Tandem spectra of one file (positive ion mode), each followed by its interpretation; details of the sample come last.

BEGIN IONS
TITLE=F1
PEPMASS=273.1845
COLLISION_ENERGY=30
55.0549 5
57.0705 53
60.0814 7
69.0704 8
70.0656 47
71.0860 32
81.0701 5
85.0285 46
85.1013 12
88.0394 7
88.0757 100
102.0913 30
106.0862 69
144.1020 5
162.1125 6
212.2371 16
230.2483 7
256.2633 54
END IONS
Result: Small ions: 85.1013 C6H13+, 85.0285 C4H5O2+, 71.0860 C5H11+, 70.0656 C4H8N+, 69.0704 C5H9+, 60.0814 C3H10N+, 57.0705 C4H9+, 55.0549 C4H7+. Possible markers: 85.0285 (the acylcarnitine marker), 70.0656 (proline immonium). Formula: undetermined. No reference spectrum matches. tR 12.1 min.

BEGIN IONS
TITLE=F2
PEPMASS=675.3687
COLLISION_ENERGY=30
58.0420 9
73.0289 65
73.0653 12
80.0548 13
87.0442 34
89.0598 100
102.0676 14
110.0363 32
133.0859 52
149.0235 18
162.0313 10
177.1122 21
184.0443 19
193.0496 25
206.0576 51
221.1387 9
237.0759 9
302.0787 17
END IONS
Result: Small ions: 133.0859 C6H13O3+, 89.0598 C4H9O2+, 87.0442 C4H7O2+, 73.0653 C4H9O+, 73.0289 C3H5O2+. Possible markers: 133.0859 (polyethylene glycol unit), 89.0598 (polyethylene glycol unit). Formula: undetermined. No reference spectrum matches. The spectrum may be mixed. tR 12.1 min.

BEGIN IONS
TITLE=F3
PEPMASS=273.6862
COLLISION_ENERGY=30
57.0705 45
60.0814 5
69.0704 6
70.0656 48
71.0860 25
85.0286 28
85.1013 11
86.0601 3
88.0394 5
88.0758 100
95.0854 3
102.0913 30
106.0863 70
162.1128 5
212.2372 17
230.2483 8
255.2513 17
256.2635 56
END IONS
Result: Small ions: 71.0860 C5H11+, 70.0656 C4H8N+, 69.0704 C5H9+, 57.0705 C4H9+. Possible markers: 70.0656 (proline immonium). Formula: undetermined. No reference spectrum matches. The spectrum may be mixed. tR 12.1 min.

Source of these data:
Mass spectrometer: Thermo Scientific Q Exactive Plus
